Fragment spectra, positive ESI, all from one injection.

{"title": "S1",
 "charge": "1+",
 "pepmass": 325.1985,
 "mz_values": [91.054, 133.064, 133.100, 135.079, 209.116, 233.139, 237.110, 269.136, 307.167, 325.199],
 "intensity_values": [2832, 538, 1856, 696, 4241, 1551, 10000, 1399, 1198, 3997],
 "annotation": ["C7H7+", "C9H9O+", "C10H13+", "C9H11O+", "C12H17O3+", "", "C13H17O4+ (C5H12O lost)", "C14H21O5+ (C4H8 lost)", "", "precursor"]}
Assignment: Ion formula probably C18H29O5+. This scan alone may not settle the call. tR 713 s.

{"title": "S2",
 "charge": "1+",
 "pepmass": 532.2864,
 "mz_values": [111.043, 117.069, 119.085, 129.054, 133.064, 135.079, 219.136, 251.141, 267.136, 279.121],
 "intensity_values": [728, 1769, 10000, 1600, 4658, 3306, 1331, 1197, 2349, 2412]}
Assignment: Tentative formulas, best first: C29H42NO8+, score 0.86; C24H47NNaO8S+, score 0.08. The first would be C29H38O8 as [M+NH4]+. If C29H42NO8+: fragment formulas: 279.121 C15H19O5+, 267.136 C18H19O2+, 251.141 C18H19O+, 219.136 C14H19O2+, 135.079 C9H11O+, 133.064 C9H9O+, 129.054 C6H9O3+, 119.085 C9H11+, 117.069 C9H9+, 111.043 C6H7O2+. tR 716 s.

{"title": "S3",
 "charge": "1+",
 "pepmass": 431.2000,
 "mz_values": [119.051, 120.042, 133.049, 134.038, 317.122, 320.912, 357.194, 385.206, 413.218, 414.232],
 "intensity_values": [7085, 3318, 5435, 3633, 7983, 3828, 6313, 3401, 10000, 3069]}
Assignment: Ion formula probably C22H32NaO7+. This scan alone may not settle the call. Much of the strong signal is not assigned to this ion. tR 707 s.

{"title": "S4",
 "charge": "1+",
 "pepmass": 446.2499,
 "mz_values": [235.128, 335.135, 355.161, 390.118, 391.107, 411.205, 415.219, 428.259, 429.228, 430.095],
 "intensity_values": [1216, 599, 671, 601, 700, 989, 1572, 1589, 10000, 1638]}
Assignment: Ion formula probably C25H36NO6+. This scan alone may not settle the call. tR 711 s.

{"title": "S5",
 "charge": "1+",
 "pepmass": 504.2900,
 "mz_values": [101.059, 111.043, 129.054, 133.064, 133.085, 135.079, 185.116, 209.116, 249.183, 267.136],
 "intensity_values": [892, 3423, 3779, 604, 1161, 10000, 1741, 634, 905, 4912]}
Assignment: Tentative formulas, best first: C28H42NO7+, score 0.32. Low-mass fragments fit 135.079 C9H11O+, 133.085 C6H13O3+, 129.054 C6H9O3+, 111.043 C6H7O2+, 101.059 C5H9O2+. tR 722 s.

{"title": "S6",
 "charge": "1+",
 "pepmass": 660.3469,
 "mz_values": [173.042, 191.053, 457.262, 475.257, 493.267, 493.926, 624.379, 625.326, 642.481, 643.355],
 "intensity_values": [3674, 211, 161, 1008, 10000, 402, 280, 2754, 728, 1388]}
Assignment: The ion is C39H50NO8+. This scan alone may not settle the call. tR 700 s.

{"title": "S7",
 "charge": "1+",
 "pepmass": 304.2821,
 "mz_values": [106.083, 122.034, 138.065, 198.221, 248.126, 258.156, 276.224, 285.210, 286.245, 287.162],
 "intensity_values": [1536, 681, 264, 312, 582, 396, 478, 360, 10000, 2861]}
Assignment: The ion is C17H38NO3+. This scan alone may not settle the call. Much of the strong signal is not assigned to this ion. tR 706 s.

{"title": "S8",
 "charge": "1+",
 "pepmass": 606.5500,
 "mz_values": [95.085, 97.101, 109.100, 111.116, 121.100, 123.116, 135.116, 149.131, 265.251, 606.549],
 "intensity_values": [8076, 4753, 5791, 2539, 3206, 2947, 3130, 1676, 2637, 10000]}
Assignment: Low-mass fragments fit 149.131 C11H17+, 135.116 C10H15+, 123.116 C9H15+, 121.100 C9H13+, 111.116 C8H15+, 109.100 C8H13+, 97.101 C7H13+, 95.085 C7H11+. tR 721 s.

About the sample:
Species: Homo sapiens
MS platform: LTQ Orbitrap Velos
Study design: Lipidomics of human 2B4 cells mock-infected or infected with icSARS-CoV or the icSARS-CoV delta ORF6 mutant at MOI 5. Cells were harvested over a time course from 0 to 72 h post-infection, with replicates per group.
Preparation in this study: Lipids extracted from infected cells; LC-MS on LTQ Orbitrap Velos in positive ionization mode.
Dose: MOI 5
Treatment: icSARS-CoV infection
Method: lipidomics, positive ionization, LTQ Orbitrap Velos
Time: 24 h post-infection
Material: cells
Strain: 2B4
Project: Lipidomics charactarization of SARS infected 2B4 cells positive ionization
